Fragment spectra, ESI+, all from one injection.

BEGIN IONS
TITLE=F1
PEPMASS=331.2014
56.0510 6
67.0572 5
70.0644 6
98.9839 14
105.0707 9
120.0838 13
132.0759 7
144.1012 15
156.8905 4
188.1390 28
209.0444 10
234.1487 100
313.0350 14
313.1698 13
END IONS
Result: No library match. No confident formula. By mass alone: 105.0707 C8H9+, 70.0644 C4H8N+. tR 948 s.

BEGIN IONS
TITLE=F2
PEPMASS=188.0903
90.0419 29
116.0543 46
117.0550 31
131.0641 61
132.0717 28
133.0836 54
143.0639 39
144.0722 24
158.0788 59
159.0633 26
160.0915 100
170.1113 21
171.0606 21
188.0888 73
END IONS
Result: Ion formula probably C11H11N2O+. The selected precursor is its M+1 isotope peak. tR 946 s.

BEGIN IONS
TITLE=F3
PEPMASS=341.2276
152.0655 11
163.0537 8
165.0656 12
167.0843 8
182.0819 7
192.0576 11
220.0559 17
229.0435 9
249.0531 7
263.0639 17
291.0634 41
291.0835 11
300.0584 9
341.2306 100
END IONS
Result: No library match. No confident formula. tR 945 s.

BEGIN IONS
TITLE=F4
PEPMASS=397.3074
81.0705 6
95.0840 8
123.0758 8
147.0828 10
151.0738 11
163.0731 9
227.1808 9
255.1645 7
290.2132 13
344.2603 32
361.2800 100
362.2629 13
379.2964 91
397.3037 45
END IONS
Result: Ion formula probably C22H41N2O4+. This scan alone may not settle the call. tR 949 s.

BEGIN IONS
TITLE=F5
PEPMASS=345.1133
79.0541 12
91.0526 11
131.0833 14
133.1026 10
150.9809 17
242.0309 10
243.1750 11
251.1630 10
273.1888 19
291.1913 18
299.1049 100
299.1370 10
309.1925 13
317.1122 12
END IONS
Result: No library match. No confident formula. By mass alone: 79.0541 C6H7+. tR 939 s.

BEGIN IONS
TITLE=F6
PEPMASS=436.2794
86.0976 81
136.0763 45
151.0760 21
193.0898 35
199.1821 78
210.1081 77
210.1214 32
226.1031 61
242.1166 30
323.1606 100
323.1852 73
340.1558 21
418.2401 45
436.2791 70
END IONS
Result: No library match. No confident formula. By mass alone: 136.0763 C8H10NO+, 86.0976 C5H12N+. tR 944 s.

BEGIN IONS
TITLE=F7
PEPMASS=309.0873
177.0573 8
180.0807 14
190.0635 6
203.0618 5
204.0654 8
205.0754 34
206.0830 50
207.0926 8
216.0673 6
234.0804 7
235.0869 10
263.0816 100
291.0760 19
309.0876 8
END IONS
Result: Tentatively Flazin, O=C(O)c1cc2c([nH]c3ccccc32)c(-c2ccc(CO)o2)n1 (C17H12N2O4, [M+H]+). tR 944 s.
Ranked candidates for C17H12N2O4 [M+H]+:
Flazin, O=C(O)c1cc2c([nH]c3ccccc32)c(-c2ccc(CO)o2)n1: 52%
O=C1c2ncccc2-c2[nH]c(=O)c3cc(CO)c(CO)cc3c21: 3%
other: 45%
Fragment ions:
180.0807 C13H10N+ loss of C4H3NO4
204.0654 C11H10NO3+ loss of C6H3NO
205.0754 C14H9N2+ loss of C3H4O4
206.0830 C14H10N2+•
207.0926 C14H11N2+ loss of C3H2O4
235.0869 C15H11N2O+ loss of C2H2O3
263.0816 C16H11N2O2+ loss of CH2O2
291.0760 C17H11N2O3+ loss of H2O
309.0876 C17H13N2O4+ (precursor)

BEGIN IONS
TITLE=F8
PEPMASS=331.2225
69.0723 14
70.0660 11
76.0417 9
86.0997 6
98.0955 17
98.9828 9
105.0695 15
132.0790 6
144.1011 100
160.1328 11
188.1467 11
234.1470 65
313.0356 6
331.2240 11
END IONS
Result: Ion formula probably C16H31N2O5+. Likely class: Carboxylic acids and derivatives. tR 944 s.
Fragment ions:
70.0660 C4H8N+
98.0955 C6H12N+
105.0695 C8H9+
144.1011 C7H14NO2+ loss of C9H17NO3
160.1328 C8H18NO2+ loss of C8H13NO3
331.2240 C16H31N2O5+ (precursor)

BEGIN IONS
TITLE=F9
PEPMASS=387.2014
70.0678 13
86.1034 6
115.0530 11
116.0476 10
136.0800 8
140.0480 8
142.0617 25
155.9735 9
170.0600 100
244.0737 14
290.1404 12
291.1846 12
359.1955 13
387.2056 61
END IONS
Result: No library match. Candidate ion formulas, none certain: C20H27N4O4+ (score 0.11, explains 62%). tR 946 s.

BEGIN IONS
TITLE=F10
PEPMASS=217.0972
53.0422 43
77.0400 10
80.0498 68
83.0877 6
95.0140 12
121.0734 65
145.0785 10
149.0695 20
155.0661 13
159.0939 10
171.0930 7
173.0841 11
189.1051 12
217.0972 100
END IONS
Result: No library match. No confident formula. By mass alone: 95.0140 C5H3O2+, 80.0498 C5H6N+. tR 944 s.

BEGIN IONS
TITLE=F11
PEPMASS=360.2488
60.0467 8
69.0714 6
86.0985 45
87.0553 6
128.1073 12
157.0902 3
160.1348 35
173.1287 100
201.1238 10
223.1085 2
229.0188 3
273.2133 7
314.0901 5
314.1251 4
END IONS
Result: Ion formula probably C17H34N3O5+. Another ion of the same compound would help confirm this. tR 939 s.
Fragment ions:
87.0553 C3H7N2O+
128.1073 C7H14NO+
173.1287 C8H17N2O2+ loss of C9H17NO3
201.1238 C9H17N2O3+ loss of C8H17NO2

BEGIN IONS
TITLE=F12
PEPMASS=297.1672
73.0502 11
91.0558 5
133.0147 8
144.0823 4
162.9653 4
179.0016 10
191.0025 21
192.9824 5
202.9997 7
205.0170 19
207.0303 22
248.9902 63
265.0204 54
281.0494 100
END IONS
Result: Reads as siloxane background ion. tR 939 s.

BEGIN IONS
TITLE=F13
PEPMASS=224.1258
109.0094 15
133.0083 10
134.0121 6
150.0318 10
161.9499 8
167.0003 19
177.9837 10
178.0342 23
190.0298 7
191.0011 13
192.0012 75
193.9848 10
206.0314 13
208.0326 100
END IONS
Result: Composition C10H19NNaO3+; not identified further. Another ion of the same compound would help confirm this. Much of the strong signal is not assigned to this ion. tR 950 s.

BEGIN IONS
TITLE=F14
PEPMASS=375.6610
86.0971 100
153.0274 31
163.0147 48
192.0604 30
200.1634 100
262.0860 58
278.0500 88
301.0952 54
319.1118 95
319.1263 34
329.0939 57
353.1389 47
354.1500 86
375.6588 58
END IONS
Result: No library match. No confident formula. By mass alone: 86.0971 C5H12N+. tR 950 s.

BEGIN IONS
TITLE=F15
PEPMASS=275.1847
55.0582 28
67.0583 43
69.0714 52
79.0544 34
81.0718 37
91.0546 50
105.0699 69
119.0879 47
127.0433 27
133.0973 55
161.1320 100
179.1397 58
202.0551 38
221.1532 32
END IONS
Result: Ion formula probably C14H27O5+. Much of the strong signal is not assigned to this ion. tR 945 s.

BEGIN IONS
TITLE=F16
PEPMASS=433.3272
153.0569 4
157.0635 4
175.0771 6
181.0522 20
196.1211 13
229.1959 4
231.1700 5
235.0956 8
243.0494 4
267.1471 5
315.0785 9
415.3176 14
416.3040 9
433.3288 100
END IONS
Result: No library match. No confident formula. Precursor loses H2O to 415.3176. tR 941 s.

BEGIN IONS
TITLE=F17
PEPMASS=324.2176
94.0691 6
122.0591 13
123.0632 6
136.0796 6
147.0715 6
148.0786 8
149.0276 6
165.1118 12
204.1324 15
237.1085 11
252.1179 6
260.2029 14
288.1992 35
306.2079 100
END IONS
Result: Ion formula probably C18H30NO4+. tR 940 s.
Fragment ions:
122.0591 C7H8NO+
165.1118 C7H17O4+ loss of C11H13N
260.2029 C17H26NO+ loss of CH2O2 + H2O
306.2079 C18H28NO3+ loss of H2O

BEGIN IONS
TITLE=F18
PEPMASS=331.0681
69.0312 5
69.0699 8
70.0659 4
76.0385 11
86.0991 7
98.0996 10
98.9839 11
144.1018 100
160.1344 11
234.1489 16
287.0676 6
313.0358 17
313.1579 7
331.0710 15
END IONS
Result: Composition C17H12N2NaO4+; not identified further. Another ion of the same compound would help confirm this. Much of the strong signal is not assigned to this ion. tR 943 s.

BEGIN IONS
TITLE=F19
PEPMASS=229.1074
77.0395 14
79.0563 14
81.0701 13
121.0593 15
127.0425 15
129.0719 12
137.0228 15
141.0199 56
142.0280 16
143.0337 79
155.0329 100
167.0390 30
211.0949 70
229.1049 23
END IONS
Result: Ion formula probably C11H17O5+. tR 940 s.

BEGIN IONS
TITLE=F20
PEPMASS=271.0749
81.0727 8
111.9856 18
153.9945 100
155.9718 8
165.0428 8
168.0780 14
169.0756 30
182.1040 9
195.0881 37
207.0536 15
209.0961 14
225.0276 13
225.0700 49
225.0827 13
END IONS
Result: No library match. Candidate ion formulas, none certain: C11H15N2O4S+ (score 0.73, explains 77%). If right, neutral C11H14N2O4S, [M+H]+. Assuming C11H15N2O4S+: fragments: 225.0700 C10H13N2O2S+, 169.0756 C11H9N2+, 153.9945 C6H4NO2S+, 111.9856 C4H2NOS+. Precursor loses CH2O2 to 225.0700. tR 949 s.

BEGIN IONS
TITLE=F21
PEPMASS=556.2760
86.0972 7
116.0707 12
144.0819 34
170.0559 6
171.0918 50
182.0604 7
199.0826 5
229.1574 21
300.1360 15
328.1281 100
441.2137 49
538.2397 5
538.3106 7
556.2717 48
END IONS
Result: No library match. No confident formula. By mass alone: 144.0819 C10H10N+, 116.0707 C5H10NO2+, 86.0972 C5H12N+. tR 943 s.

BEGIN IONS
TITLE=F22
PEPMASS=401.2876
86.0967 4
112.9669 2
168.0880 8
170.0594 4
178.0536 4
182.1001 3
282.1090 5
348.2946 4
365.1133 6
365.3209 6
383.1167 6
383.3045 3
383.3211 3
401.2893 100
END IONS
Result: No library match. No confident formula. By mass alone: 86.0967 C5H12N+. tR 942 s.

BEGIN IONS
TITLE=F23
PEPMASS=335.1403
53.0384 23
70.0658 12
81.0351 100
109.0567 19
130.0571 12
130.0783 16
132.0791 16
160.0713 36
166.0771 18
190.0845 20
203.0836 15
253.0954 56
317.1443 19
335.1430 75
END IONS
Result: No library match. No confident formula. By mass alone: 70.0658 C4H8N+, 53.0384 C4H5+. tR 951 s.

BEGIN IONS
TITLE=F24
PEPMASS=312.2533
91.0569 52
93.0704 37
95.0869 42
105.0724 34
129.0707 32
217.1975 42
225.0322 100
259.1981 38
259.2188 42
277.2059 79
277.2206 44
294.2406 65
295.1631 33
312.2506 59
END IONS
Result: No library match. No confident formula. By mass alone: 93.0704 C7H9+. tR 948 s.

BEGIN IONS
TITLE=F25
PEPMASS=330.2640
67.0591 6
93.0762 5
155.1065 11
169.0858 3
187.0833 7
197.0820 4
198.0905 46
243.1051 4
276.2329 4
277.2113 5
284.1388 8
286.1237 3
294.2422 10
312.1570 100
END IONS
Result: Ion formula probably C18H36NO4+. Much of the strong signal is not assigned to this ion. tR 949 s.

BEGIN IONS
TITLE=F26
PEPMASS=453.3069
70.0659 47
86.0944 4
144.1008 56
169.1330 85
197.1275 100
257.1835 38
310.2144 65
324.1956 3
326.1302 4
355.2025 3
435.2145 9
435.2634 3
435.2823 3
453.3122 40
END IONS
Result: Ion C23H41N4O5+, likely [M+H]+ of C23H40N4O5; structure open. tR 950 s.
Fragment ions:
70.0659 C4H8N+
169.1330 C9H17N2O+
197.1275 C10H17N2O2+
453.3122 C23H41N4O5+ (precursor)

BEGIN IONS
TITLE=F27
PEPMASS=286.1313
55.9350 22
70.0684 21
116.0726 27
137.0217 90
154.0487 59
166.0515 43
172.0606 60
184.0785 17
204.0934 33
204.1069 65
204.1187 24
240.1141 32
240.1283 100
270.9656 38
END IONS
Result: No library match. No confident formula. tR 948 s.

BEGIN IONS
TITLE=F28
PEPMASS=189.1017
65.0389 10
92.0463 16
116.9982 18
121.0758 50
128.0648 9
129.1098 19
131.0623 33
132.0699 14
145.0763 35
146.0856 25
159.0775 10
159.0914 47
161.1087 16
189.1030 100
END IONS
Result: Ion C11H13N2O+, likely [M+H]+ of C11H12N2O; structure open. tR 942 s.

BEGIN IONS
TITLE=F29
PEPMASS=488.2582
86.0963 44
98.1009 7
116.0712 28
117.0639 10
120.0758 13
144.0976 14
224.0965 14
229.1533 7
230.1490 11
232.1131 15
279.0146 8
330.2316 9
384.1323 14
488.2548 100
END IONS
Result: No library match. No confident formula. By mass alone: 116.0712 C5H10NO2+, 86.0963 C5H12N+. tR 949 s.

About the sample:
Source given for the study: vinegar
Instrument: Agilent 5977B,  TripleTOF5600
This injection: material: commercial vinegar
Project: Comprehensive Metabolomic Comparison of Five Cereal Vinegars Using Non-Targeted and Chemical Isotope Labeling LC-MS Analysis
